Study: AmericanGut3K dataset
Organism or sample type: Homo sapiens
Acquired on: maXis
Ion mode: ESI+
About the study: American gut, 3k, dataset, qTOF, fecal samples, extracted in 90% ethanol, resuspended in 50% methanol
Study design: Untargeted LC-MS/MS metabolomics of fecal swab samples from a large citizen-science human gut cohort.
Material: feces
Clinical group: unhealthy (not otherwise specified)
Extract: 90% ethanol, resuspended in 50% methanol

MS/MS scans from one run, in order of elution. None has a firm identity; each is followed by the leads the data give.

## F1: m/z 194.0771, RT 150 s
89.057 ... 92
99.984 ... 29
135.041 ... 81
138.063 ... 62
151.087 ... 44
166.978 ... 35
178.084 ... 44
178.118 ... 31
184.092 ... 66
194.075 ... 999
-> Tentative composition C8H13NNaO3+. This ion alone may not settle the call.

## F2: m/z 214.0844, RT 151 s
83.953 ... 50
84.959 ... 72
86.059 ... 40
113.056 ... 50
116.053 ... 53
125.053 ... 59
125.987 ... 48
127.054 ... 44 "C10H7+ (C3H5NO2 lost)"
140.047 ... 38
142.066 ... 53
144.077 ... 55
154.064 ... 398 "C11H8N+ (C2H4O2 lost)"
155.070 ... 305
160.030 ... 59
166.064 ... 46 "C12H8N+ (CH4O2 lost)"
167.073 ... 166
168.079 ... 999 "C12H10N+ (CH2O2 lost)"
169.085 ... 341
172.078 ... 177
182.038 ... 46
183.171 ... 34
190.076 ... 53
196.075 ... 231 "C13H10NO+ (H2O lost)"
197.076 ... 74
214.083 ... 904 "C13H12NO2+ (precursor)"
-> Composition C13H12NO2+; not identified further. A better scan would help confirm this.

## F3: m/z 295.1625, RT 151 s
91.051 ... 9 "C2H7N2O2+"
101.058 ... 10 "C5H9O2+ (C10H14N2O2 lost)"
116.071 ... 9 "C5H10NO2+ (C10H13NO2 lost)"
120.056 ... 11
128.067 ... 11
135.018 ... 12
136.074 ... 20 "C8H10NO+ (C7H13NO3 lost)"
137.083 ... 10
144.067 ... 11
146.094 ... 9 "C10H12N+ (C5H11NO4 lost)"
149.104 ... 9
158.097 ... 15
159.087 ... 12
177.098 ... 26
182.083 ... 9
191.027 ... 12
193.066 ... 12
193.125 ... 11
195.111 ... 208 "C10H15N2O2+ (C5H8O2 lost)"
196.119 ... 17
197.121 ... 10
234.130 ... 11
251.137 ... 18 "C13H19N2O3+ (C2H4O lost)"
275.135 ... 10
293.032 ... 11
293.119 ... 13
293.192 ... 11
295.164 ... 999 "C15H23N2O4+ (precursor)"
-> Ion C15H23N2O4+, likely [M+H]+ of C15H22N2O4; structure open. A better scan would help confirm this.
Possible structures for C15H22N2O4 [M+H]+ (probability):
  H-Tyr-Leu-OH, CC(C)CC(NC(=O)C(N)Cc1ccc(O)cc1)C(=O)O, p=9%
  H-Tyr-Ile-OH, CCC(C)C(NC(=O)C(N)Cc1ccc(O)cc1)C(=O)O, p=3%
  something else, p=88%

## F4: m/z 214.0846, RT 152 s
83.084 ... 76
95.047 ... 76 "C6H7O+ (C7H5NO lost)"
101.057 ... 114
112.018 ... 70
121.081 ... 53
125.984 ... 59
126.085 ... 73
130.059 ... 100
130.944 ... 53
136.059 ... 85
149.092 ... 97
154.062 ... 507 "C11H8N+ (C2H4O2 lost)"
155.067 ... 70
158.115 ... 94
166.056 ... 108
167.069 ... 202
168.078 ... 999 "C12H10N+ (CH2O2 lost)"
169.071 ... 261
170.094 ... 105 "C12H12N+ (CO2 lost)"
172.070 ... 108
173.071 ... 88
186.091 ... 73 "C12H12NO+ (CO lost)"
197.069 ... 76
214.086 ... 812 "C13H12NO2+ (precursor)"
-> Ion C13H12NO2+, likely [M+H]+ of C13H11NO2; structure open. A better scan would help confirm this.
Possible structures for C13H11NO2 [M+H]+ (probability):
  5-(1H-indol-3-yl)penta-2,4-dienoic acid, O=C(O)C=CC=Cc1c[nH]c2ccccc12, p=7%
  2-(3H-pyrrolo[1,2-a]indol-3-yl)acetic acid, O=C(O)CC1C=Cn2c1cc1ccccc12, p=4%
  something else, p=89%

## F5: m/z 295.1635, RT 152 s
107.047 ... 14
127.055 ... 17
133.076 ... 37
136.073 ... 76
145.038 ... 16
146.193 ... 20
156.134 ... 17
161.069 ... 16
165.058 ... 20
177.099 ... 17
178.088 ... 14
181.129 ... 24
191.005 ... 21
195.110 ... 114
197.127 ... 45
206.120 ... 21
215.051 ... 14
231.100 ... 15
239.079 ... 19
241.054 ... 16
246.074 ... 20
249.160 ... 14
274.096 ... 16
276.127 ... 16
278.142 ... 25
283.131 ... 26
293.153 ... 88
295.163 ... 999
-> Composition C15H23N2O4+; not identified further. A better scan would help confirm this.

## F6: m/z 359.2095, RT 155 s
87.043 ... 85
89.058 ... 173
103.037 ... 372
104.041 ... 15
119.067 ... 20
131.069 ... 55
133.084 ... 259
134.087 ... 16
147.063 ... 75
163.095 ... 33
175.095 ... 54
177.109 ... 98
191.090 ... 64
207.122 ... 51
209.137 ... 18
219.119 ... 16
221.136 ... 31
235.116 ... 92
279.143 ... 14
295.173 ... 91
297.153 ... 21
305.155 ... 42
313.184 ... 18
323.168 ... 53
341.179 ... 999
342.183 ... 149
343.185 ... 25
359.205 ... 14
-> Reads as magnesium adduct ion (MgC17H35O4S+).

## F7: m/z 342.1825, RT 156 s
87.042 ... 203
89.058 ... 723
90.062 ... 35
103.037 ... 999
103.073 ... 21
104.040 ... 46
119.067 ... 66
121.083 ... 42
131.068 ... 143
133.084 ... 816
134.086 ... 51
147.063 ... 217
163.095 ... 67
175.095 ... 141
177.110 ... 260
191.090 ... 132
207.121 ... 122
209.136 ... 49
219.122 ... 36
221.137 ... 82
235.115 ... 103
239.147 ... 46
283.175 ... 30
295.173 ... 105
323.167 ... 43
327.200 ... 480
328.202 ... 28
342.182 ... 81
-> Reads as magnesium adduct ion (MgC18H28N3S+).

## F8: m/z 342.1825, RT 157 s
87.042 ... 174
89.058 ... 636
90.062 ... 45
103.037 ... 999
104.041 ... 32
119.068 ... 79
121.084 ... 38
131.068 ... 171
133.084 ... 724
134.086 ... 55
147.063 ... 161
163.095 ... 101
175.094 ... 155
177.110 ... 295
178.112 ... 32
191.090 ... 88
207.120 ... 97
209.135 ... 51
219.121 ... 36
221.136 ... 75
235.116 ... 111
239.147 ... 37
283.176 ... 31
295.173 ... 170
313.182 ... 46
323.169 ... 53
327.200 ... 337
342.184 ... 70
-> Reads as magnesium adduct ion (MgC18H28N3S+).

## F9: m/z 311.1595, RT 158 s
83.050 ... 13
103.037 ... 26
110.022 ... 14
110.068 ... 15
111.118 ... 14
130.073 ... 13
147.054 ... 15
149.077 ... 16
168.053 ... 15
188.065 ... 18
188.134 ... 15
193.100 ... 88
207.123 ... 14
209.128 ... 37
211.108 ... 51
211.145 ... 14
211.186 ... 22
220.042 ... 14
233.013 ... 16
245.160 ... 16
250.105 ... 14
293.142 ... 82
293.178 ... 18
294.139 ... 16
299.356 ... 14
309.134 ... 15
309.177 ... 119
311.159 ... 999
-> Fragments with one fitting formula: 103.037 C4H7O3+, 83.050 C5H7O+.

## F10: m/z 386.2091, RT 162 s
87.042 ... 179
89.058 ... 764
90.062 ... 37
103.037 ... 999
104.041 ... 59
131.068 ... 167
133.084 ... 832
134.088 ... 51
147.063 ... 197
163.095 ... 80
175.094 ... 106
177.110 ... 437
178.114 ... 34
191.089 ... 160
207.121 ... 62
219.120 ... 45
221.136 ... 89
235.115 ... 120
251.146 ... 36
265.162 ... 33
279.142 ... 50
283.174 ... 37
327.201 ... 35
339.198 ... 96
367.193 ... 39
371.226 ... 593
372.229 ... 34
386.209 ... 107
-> Reads as magnesium adduct ion (MgC13H34N2O9+).

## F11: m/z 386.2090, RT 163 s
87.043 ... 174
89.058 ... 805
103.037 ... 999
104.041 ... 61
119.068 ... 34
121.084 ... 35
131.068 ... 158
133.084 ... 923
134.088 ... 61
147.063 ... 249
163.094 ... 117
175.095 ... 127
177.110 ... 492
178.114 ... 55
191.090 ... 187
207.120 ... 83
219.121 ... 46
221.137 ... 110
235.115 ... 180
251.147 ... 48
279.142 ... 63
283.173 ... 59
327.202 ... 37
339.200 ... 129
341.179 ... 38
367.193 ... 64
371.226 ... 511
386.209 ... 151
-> Reads as magnesium adduct ion (MgC13H34N2O9+).

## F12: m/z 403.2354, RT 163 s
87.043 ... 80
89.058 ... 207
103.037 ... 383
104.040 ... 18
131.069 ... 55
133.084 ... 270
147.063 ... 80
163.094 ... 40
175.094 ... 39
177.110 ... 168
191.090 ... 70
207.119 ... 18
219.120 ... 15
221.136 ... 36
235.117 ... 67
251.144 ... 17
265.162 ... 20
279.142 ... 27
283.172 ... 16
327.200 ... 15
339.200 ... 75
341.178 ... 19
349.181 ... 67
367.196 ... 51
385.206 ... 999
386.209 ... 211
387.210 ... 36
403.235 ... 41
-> Reads as magnesium adduct ion (MgC14H36N4O6Na+).

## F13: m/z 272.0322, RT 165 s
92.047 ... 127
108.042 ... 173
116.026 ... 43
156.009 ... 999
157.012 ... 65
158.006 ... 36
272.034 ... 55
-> Candidate ion formulas, none certain: C9H10N3O5S+ 0.71. Top candidate: [M+H]+ of C9H9N3O5S. Under C9H10N3O5S+: fragments: 156.009 C6H6NO2S+, 116.026 C3H6N3S+, 108.042 C6H6NO+, 92.047 C6H6N+.

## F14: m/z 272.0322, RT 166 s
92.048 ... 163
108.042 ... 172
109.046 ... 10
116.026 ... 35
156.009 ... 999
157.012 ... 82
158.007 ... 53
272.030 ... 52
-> Candidate ion formulas, none certain: C9H10N3O5S+ 0.76. Top candidate: [M+H]+ of C9H9N3O5S. Under C9H10N3O5S+: fragment formulas: 158.007 C5H4NO5+, 156.009 C6H6NO2S+, 108.042 C6H6NO+, 92.048 C6H6N+.

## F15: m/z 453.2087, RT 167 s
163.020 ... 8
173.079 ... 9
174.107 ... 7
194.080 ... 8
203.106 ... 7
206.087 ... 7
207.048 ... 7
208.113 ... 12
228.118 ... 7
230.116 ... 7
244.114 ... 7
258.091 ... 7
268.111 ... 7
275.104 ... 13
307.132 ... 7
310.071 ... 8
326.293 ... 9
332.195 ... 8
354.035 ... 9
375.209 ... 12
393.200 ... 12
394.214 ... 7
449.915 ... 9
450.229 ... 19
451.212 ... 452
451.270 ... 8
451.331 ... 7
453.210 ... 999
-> Tentative composition C24H31F2O6+. A better scan would help confirm this.

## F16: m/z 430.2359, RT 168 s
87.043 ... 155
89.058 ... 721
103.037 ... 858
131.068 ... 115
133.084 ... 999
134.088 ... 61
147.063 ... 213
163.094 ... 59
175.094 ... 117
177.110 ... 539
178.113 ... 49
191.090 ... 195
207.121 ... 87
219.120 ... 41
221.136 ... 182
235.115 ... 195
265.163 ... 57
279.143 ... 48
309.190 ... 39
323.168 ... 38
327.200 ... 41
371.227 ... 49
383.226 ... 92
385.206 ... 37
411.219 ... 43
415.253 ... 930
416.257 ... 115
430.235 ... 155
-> Fragments with one fitting formula: 103.037 C4H7O3+, 89.058 C4H9O2+, 87.043 C4H7O2+. Possible markers: 89.058 (polyethylene glycol unit).

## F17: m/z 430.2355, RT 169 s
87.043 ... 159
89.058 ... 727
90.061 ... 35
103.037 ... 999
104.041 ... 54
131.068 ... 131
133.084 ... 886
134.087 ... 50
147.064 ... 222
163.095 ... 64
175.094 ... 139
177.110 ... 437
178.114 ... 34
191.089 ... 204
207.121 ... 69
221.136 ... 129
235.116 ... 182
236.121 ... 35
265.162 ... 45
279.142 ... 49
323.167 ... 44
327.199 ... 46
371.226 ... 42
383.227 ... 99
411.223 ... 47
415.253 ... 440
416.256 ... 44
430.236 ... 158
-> Candidate ion formulas, none certain: C23H32N3O5+ 0.11. Fragments with one fitting formula: 103.037 C4H7O3+, 89.058 C4H9O2+, 87.043 C4H7O2+. Possible markers: 89.058 (polyethylene glycol unit).

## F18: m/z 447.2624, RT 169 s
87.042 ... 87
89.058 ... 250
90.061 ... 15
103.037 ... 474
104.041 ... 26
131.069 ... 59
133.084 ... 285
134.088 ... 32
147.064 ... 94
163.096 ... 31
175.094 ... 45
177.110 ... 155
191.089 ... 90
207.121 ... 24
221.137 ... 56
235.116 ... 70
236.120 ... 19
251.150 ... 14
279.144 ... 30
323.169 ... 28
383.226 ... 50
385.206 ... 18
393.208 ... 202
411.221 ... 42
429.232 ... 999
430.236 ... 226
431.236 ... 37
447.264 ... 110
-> Candidate ion formulas, none certain: C21H39N2O8+ 0.14. Fragments with one fitting formula: 103.037 C4H7O3+, 89.058 C4H9O2+, 87.042 C4H7O2+. Possible markers: 89.058 (polyethylene glycol unit).

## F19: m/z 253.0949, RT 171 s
85.025 ... 39
131.078 ... 35
137.078 ... 28
159.074 ... 25
163.086 ... 40
165.069 ... 33
167.031 ... 25
167.068 ... 28
175.053 ... 41
176.132 ... 28
177.021 ... 63
178.062 ... 51 "C13H8N+ (C2H5NO2 lost)"
180.117 ... 33
181.060 ... 28
183.017 ... 26
190.066 ... 28
190.089 ... 26
193.086 ... 62
207.069 ... 44
208.074 ... 264 "C14H10NO+ (CH3NO lost)"
209.081 ... 104
209.127 ... 26
210.089 ... 914 "C14H12NO+ (HNCO lost)"
211.092 ... 200
216.141 ... 29
236.080 ... 33
242.094 ... 40
253.095 ... 999 "C15H13N2O2+ (precursor)"
-> [M+H]+ of C15H12N2O2; best candidate, uncertain: Oxcarbazepine, NC(=O)N1c2ccccc2CC(=O)c2ccccc21. Likely class: Benzazepines.
Possible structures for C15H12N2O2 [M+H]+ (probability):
  Oxcarbazepine, NC(=O)N1c2ccccc2CC(=O)c2ccccc21, p=69%
  NC(=O)N1C2=CC3OC3C=C2C=Cc2ccccc21, p=10%
  Carbamazepine-10,11-epoxide, NC(=O)N1c2ccccc2C2OC2c2ccccc21, p=4%
  2-Hydroxycarbamazepine, NC(=O)N1c2ccccc2C=Cc2cc(O)ccc21, p=3%
  something else, p=14%
